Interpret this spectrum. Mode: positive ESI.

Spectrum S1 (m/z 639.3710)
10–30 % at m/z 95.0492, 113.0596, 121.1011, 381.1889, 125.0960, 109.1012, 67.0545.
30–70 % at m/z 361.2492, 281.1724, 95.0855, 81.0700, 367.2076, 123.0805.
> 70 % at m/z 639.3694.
By mass alone: 125.0960 C8H13O+, 123.0805 C8H11O+, 113.0596 C6H9O2+, 109.1012 C8H13+, 95.0855 C7H11+, 95.0492 C6H7O+, 81.0700 C6H9+, 67.0545 C5H7+. It comes off at 375 s.

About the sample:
Source given for the study: environmental samples
Instrument: Q Exactive
Preparation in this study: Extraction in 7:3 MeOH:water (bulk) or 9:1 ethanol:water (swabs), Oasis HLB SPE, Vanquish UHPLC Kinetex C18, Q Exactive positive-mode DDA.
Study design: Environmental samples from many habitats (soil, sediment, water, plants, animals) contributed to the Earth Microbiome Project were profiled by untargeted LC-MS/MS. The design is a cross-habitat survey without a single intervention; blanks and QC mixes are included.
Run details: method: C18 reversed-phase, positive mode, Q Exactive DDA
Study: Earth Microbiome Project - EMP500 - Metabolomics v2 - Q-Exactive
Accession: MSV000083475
